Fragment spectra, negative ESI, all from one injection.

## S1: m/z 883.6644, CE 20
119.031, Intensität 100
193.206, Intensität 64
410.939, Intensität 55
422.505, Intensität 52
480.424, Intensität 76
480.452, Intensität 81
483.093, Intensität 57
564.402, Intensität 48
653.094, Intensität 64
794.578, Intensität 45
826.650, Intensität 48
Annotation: Tentative composition C54H91O9-. This scan alone may not settle the call. Retention time: 6.0 min.

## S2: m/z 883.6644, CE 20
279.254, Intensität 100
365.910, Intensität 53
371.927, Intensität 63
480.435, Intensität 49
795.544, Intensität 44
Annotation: Tentative composition C54H91O9-. This scan alone may not settle the call. Retention time: 6.0 min.

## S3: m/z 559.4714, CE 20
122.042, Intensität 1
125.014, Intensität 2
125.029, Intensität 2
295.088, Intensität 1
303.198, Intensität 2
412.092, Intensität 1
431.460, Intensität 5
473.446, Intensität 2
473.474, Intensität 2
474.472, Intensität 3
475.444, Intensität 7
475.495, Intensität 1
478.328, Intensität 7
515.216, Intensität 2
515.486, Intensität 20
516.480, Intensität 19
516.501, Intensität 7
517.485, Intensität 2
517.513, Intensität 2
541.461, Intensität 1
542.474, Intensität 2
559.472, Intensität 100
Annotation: Composition C36H63O4-; not identified further. This scan alone may not settle the call. Retention time: 6.1 min.

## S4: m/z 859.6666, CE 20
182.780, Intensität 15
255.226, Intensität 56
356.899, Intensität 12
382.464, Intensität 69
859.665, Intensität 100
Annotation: Tentative composition C52H91O9-. This scan alone may not settle the call. Some main peaks are unassigned, so the spectrum may be mixed. Retention time: 6.2 min.

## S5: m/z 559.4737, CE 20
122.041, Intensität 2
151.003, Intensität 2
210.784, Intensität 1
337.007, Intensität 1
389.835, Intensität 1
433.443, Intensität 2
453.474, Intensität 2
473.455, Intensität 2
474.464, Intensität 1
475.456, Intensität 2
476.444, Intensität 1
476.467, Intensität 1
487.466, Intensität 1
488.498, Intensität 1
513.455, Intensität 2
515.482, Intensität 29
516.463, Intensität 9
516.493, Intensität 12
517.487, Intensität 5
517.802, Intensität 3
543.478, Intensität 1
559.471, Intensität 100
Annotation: Likely formula C36H64O4 ([M-H]-, ion C36H63O4-). Class: Organooxygen compounds. This scan alone may not settle the call. (p = 0.92). Retention time: 6.1 min.
Peak assignments: 433.443: C30H57O- | 475.456: C32H59O2- (C4H4O2 lost) | 515.482: C35H63O2- (CO2 lost) | 559.471: C36H63O4- precursor

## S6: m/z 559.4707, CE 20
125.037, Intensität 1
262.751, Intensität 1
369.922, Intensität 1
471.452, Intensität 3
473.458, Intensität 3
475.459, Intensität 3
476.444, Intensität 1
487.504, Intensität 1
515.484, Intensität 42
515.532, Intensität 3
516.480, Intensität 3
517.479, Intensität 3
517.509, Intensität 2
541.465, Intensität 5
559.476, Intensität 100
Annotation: Likely formula C36H64O4 ([M-H]-, ion C36H63O4-). This scan alone may not settle the call. (p = 0.91). Retention time: 6.1 min.
Peak assignments: 515.484: C35H63O2- (CO2 lost) | 541.465: C36H61O3- (H2O lost) | 559.476: C36H63O4- precursor

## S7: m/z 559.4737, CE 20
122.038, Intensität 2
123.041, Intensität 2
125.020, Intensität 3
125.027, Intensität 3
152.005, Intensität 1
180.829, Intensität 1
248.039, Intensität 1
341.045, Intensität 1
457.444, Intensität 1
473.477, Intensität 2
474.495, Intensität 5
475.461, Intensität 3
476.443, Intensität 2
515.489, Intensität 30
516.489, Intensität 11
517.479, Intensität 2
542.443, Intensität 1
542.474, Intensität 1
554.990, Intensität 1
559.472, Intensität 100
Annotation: Likely formula C36H64O4 ([M-H]-, ion C36H63O4-). This scan alone may not settle the call. (p = 0.92). Retention time: 6.1 min.
Chance of each structure for C36H64O4 [M-H]-: CCCCCCCCCCCCCCCCCCCCCCCCCCCCCC(=O)c1c(O)cc(O)cc1O (in silico), p=14% | none of these, p=86%
Peak assignments: 473.477: C33H61O- (C3H2O3 lost) | 515.489: C35H63O2- (CO2 lost) | 559.472: C36H63O4- precursor

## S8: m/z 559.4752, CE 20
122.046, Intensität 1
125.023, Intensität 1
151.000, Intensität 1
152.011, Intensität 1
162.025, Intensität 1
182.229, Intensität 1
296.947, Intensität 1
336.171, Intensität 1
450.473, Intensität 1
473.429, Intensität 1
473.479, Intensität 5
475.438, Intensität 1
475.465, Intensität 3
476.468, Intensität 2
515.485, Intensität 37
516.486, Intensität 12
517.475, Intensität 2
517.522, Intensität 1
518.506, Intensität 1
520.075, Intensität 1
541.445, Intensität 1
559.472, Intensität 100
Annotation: Likely formula C36H64O4 ([M-H]-, ion C36H63O4-). This scan alone may not settle the call. (p = 0.92). Retention time: 6.1 min.
Chance of each structure for C36H64O4 [M-H]-: CCCCCCCCCCCCCCCCCCCCCCCCCCCCCC(=O)c1c(O)cc(O)cc1O (in silico), p=14% | none of these, p=86%
Peak assignments: 125.023: C6H5O3- | 515.485: C35H63O2- (CO2 lost) | 559.472: C36H63O4- precursor

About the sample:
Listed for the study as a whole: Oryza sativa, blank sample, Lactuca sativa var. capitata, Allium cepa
Acquired on: Waters Xevo G2 Q-Tof
This injection: biomaterial provider: Hoshi University; tissue: pericarp; organism: Citrus sphaerocarpa
Project: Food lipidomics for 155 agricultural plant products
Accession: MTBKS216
